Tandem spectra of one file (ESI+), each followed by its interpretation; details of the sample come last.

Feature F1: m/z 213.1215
70.0641 <9999> = C4H8N+
72.0788 <1604> = C4H10N+
80.0491 <454> = C5H6N+
84.9580 <743>
98.0589 <705> = C5H8NO+
110.0696 <431>
116.0673 <1059>
125.0682 <835>
167.1173 <475> = C9H15N2O+ (CH2O2 lost)
195.1109 <748> = C10H15N2O2+ (H2O lost)
Annotation?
[M+H]+ of C10H16N2O3; probably Pro-Pro, O=C(O)C1CCCN1C(=O)C1CCCN1 or a near isomer. Likely class: Carboxylic acids and derivatives. RT 0.3 min.
Ranked candidates for C10H16N2O3 [M+H]+: 0.71 Pro-Pro, O=C(O)C1CCCN1C(=O)C1CCCN1 | 0.29 none of these

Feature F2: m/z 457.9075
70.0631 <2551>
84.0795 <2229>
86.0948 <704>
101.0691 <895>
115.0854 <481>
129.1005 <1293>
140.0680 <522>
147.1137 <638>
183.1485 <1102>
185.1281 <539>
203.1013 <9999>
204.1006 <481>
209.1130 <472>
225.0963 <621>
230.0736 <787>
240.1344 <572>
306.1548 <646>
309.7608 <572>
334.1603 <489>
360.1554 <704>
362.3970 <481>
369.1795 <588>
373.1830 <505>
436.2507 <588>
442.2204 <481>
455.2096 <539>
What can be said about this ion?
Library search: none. Formula: undetermined. By mass alone: 101.0691 C4H9N2O+, 86.0948 C5H12N+, 84.0795 C5H10N+. Possible markers: 84.0795 (lysine or pipecolate immonium). RT 2.4 min.

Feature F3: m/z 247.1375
70.0634 <3503> = C4H8N+
71.0479 <939> = C4H7O+
72.0802 <2309> = C4H10N+
84.0439 <2737> = C4H6NO+
84.0796 <2688> = C5H10N+
85.0821 <492>
96.0798 <1756> = C6H10N+
97.0742 <551> = C5H9N2+
97.0861 <612>
98.0944 <1910> = C6H12N+
100.0371 <514>
100.0744 <570> = C5H10NO+
112.0393 <551> = C5H6NO2+
112.1103 <922> = C7H14N+
114.0902 <1629> = C6H12NO+
116.0692 <708> = C5H10NO2+
130.0958 <3034> = C5H12N3O+
141.1011 <489> = C7H13N2O+
142.0850 <9999> = C7H12NO2+
143.0892 <848>
154.0860 <461> = C8H12NO2+ (CH7N3O2 lost)
172.0944 <441> = C8H14NO3+ (CH5N3O lost)
Best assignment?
[M+H]+ of C9H18N4O4; best candidate, uncertain: Octopine, CC(NC(CCCNC(=N)N)C(=O)O)C(=O)O. Likely class: Carboxylic acids and derivatives. RT 0.3 min.
Ranked candidates for C9H18N4O4 [M+H]+: 0.64 Octopine, CC(NC(CCCNC(=N)N)C(=O)O)C(=O)O | 0.36 none of these

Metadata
Organism or sample type: Homo sapiens
Mass spectrometer: maXis
Preparation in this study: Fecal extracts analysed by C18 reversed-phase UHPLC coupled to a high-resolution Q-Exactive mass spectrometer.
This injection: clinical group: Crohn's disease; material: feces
Title: IBD Severity Part 2 Human Samples
Accession: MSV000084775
